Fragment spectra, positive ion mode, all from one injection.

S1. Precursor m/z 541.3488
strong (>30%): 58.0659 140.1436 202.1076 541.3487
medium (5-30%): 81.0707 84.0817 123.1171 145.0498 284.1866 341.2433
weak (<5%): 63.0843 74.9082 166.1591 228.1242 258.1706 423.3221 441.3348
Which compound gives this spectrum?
Best ion formula, uncertain: C28H49N2O8+. Estimated probability 0.51. It comes off at 144 s.
Peak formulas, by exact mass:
- 58.0659 C3H8N+
- 81.0707 C6H9+
- 84.0817 C5H10N+
- 123.1171 C9H15+
- 140.1436 C9H18N+
- 145.0498 C6H9O4+
- 202.1076 C9H16NO4+
- 228.1242 C11H18NO4+
- 258.1706 C13H24NO4+
- 284.1866 C15H26NO4+
- 541.3487 C28H49N2O8+ (precursor)

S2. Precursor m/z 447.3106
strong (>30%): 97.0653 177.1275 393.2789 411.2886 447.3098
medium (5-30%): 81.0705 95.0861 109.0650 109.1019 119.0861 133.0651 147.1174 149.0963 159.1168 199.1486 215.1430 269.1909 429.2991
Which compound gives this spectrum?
Likely formula C27H42O5 ([M+H]+, ion C27H43O5+). Likely class: Steroids and steroid derivatives. Estimated probability 0.89. It comes off at 315 s.
Peak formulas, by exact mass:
- 81.0705 C6H9+
- 95.0861 C7H11+
- 97.0653 C6H9O+
- 109.0650 C7H9O+
- 109.1019 C8H13+
- 119.0861 C9H11+
- 133.0651 C9H9O+
- 147.1174 C11H15+
- 149.0963 C10H13O+
- 159.1168 C12H15+
- 177.1275 C12H17O+
- 199.1486 C15H19+
- 215.1430 C15H19O+
- 269.1909 C19H25O+
- 393.2789 C27H37O2+ (3 H2O lost)
- 447.3098 C27H43O5+ (precursor)
Chance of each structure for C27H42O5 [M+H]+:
- 0.10 CC(CCC(O)C(C)C(=O)O)C1CCC2C3C(O)CC4=CC(=O)CCC4(C)C3CCC12C
- 0.90 other

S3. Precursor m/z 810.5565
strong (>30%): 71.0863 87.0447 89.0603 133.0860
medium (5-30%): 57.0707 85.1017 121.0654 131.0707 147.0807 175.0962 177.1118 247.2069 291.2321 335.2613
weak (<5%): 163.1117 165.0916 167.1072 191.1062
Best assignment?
Tentatively CCCCCCCCCc1ccc(OCCOCCOCCOCCOCCOCCOCCOCCOCCOCCOCCOCCOCCO)cc1 or a related isomer (C41H76O14, [M+NH4]+). Estimated probability 0.52. It comes off at 406 s.
Peak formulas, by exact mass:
- 57.0707 C4H9+
- 71.0863 C5H11+
- 85.1017 C6H13+
- 87.0447 C4H7O2+
- 89.0603 C4H9O2+
- 121.0654 C8H9O+
- 131.0707 C6H11O3+
- 133.0860 C6H13O3+
- 147.0807 C10H11O+
- 165.0916 C10H13O2+
- 167.1072 C10H15O2+
- 175.0962 C8H15O4+
- 177.1118 C8H17O4+
- 247.2069 C17H27O+
- 291.2321 C19H31O2+
Chance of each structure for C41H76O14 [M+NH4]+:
- 0.23 CCCCCCCCCc1ccc(OCCOCCOCCOCCOCCOCCOCCOCCOCCOCCOCCOCCOCCO)cc1
- 0.05 CCCCCCC(C)(C)c1ccc(OCCOCCOCCOCCOCCOCCOCCOCCOCCOCCOCCOCCOCCO)cc1
- 0.05 CCC(C)CCC(CC)c1ccc(OCCOCCOCCOCCOCCOCCOCCOCCOCCOCCOCCOCCOCCO)cc1
- 0.03 CCCCCC(C)(CC)c1ccc(OCCOCCOCCOCCOCCOCCOCCOCCOCCOCCOCCOCCOCCO)cc1
- 0.64 other

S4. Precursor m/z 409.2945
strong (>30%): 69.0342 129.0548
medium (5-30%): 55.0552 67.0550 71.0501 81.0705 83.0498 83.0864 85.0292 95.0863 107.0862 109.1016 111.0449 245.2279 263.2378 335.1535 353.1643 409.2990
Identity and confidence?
Best ion formula, uncertain: C24H41O5+. This ion alone may not settle the call. Estimated probability 0.86. It comes off at 357 s.
Peak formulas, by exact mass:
- 55.0552 C4H7+
- 67.0550 C5H7+
- 69.0342 C4H5O+
- 71.0501 C4H7O+
- 81.0705 C6H9+
- 83.0498 C5H7O+
- 83.0864 C6H11+
- 85.0292 C4H5O2+
- 95.0863 C7H11+
- 107.0862 C8H11+
- 109.1016 C8H13+
- 111.0449 C6H7O2+
- 129.0548 C6H9O3+
- 245.2279 C18H29+
- 263.2378 C18H31O+
- 409.2990 C24H41O5+ (precursor)

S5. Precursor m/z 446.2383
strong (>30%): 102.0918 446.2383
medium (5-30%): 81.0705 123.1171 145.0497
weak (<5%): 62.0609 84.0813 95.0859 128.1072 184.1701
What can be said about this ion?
Best ion formula, uncertain: C21H36NO9+. Estimated probability 0.52. It comes off at 157 s.
Peak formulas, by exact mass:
- 62.0609 C2H8NO+
- 81.0705 C6H9+
- 102.0918 C5H12NO+
- 123.1171 C9H15+
- 128.1072 C7H14NO+
- 145.0497 C6H9O4+
- 446.2383 C21H36NO9+ (precursor)
Chance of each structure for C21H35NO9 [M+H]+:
- 0.21 CC1(C)CC(OC(=O)CCC(=O)OCCOC(=O)CCC(=O)O)CC(C)(C)N1CCO (in silico)
- 0.79 other

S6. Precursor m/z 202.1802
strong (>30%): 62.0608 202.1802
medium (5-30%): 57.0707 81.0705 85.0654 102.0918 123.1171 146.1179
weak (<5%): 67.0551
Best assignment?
[M+H]+ of C11H23NO2, probably 4-Hydroxy-1-(2-hydroxyethyl)-2,2,6,6-tetramethylpiperidine, CC1(C)CC(O)CC(C)(C)N1CCO. Estimated probability 0.85. It comes off at 98 s.
Peak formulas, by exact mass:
- 57.0707 C4H9+
- 62.0608 C2H8NO+
- 81.0705 C6H9+
- 85.0654 C5H9O+
- 102.0918 C5H12NO+
- 123.1171 C9H15+ (C2H9NO2 lost)
- 146.1179 C7H16NO2+ (C4H8 lost)
- 202.1802 C11H24NO2+ (precursor)
Chance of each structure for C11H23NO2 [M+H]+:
- 0.85 4-Hydroxy-1-(2-hydroxyethyl)-2,2,6,6-tetramethylpiperidine, CC1(C)CC(O)CC(C)(C)N1CCO
- 0.15 other

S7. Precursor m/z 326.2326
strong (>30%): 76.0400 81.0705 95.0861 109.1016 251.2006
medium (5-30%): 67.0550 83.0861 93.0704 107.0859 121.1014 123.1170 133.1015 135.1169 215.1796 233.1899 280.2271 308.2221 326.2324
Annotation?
A weak lead: FA 16:2;O amide of glycine, C18H31NO4, [M+H]+. Estimated probability 0.70. It comes off at 206 s.
Peak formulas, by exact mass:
- 67.0550 C5H7+
- 76.0400 C2H6NO2+
- 81.0705 C6H9+
- 83.0861 C6H11+
- 93.0704 C7H9+
- 95.0861 C7H11+
- 107.0859 C8H11+
- 109.1016 C8H13+
- 121.1014 C9H13+
- 123.1170 C9H15+
- 133.1015 C10H13+
- 135.1169 C10H15+
- 215.1796 C16H23+
- 233.1899 C16H25O+ (C2H7NO3 lost)
- 251.2006 C16H27O2+ (C2H5NO2 lost)
- 308.2221 C18H30NO3+ (H2O lost)
- 326.2324 C18H32NO4+ (precursor)

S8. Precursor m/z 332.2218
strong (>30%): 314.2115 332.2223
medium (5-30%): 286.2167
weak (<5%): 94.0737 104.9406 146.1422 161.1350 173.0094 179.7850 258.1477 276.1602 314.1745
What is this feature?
Ion formula C20H30NO3+; adduct and structure open. It comes off at 393 s.

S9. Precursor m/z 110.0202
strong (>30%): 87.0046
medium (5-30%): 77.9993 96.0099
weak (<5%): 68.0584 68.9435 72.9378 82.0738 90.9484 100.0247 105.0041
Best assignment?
Probably not a sample metabolite as such: magnesium adduct ion, MgC2H4N3O+. Estimated probability 0.92. It comes off at 219 s.

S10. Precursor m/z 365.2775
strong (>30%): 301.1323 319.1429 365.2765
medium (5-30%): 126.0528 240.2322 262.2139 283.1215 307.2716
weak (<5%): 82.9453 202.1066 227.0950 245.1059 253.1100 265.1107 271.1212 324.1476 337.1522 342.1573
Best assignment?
Best ion formula, uncertain: C19H38N2NaO3+. The call may need more than this one scan. Much of the strong signal is not assigned to this ion. It comes off at 296 s.

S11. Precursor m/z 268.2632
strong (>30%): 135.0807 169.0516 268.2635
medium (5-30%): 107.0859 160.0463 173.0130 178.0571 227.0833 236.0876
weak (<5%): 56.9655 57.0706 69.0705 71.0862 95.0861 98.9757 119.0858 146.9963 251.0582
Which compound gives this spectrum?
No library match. No formula scored well. Low-mass fragments fit 95.0861 C7H11+, 71.0862 C5H11+, 69.0705 C5H9+, 57.0706 C4H9+. It comes off at 334 s.

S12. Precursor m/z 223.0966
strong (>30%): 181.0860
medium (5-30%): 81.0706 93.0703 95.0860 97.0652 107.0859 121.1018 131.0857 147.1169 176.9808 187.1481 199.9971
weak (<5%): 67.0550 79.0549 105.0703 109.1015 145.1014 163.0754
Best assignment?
Likely formula C12H14O4 ([M+H]+, ion C12H15O4+). Estimated probability 0.77. It comes off at 268 s.
Peak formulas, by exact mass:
- 81.0706 C6H9+
- 93.0703 C7H9+
- 95.0860 C7H11+
- 97.0652 C6H9O+
- 105.0703 C8H9+
- 107.0859 C8H11+
- 109.1015 C8H13+
- 121.1018 C9H13+
- 131.0857 C10H11+ (C2H4O4 lost)
- 145.1014 C11H13+ (CH2O4 lost)
- 181.0860 C10H13O3+ (C2H2O lost)

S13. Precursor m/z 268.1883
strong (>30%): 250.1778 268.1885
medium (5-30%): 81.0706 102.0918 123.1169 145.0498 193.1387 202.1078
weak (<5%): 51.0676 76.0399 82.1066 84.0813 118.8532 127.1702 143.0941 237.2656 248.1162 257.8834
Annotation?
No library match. Candidate ion formulas, none certain: C13H27NNaO3+ (score 0.29, explains 61%). Precursor loses H2O to 250.1778. Low-mass fragments fit 102.0918 C5H12NO+. It comes off at 284 s.

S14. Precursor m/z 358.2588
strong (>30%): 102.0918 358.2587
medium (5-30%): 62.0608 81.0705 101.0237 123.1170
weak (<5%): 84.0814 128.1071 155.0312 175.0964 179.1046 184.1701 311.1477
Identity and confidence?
Best ion formula, uncertain: C19H36NO5+. Estimated probability 0.61. It comes off at 217 s.
Peak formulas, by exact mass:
- 62.0608 C2H8NO+
- 81.0705 C6H9+
- 101.0237 C4H5O3+
- 102.0918 C5H12NO+
- 123.1170 C9H15+
- 128.1071 C7H14NO+
- 358.2587 C19H36NO5+ (precursor)
Chance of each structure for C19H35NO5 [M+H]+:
- 0.12 CCCCOC(=O)CCC(=O)OC1CC(C)(C)N(CCO)C(C)(C)C1 (in silico)
- 0.88 other

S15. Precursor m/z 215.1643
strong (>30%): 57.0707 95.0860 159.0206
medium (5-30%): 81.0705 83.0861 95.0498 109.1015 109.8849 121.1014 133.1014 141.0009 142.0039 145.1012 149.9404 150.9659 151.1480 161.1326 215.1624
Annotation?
Best ion formula, uncertain: C12H23O3+. The call may need more than this one scan. Estimated probability 0.84. It comes off at 284 s.
Peak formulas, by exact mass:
- 57.0707 C4H9+
- 81.0705 C6H9+
- 83.0861 C6H11+
- 95.0498 C6H7O+
- 95.0860 C7H11+
- 109.1015 C8H13+
- 121.1014 C9H13+ (C3H10O3 lost)
- 133.1014 C10H13+ (C2H10O3 lost)
- 145.1012 C11H13+ (CH10O3 lost)
- 151.1480 C11H19+ (CH2O2 + H2O lost)
- 161.1326 C12H17+ (3 H2O lost)
- 215.1624 C12H23O3+ (precursor)

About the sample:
Organism or sample type: Homo sapiens
MS platform: Q Exactive
Study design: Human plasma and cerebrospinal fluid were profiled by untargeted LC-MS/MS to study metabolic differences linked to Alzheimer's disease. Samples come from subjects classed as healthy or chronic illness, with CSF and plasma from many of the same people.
This injection: clinical group: Alzheimer's disease or chronic illness; extract: methanol-water (4:1); method: C18 reverse phase, positive mode, Q Exactive; material: cerebrospinal fluid
Study: Metabolomic analysis of Alzheimers Disease
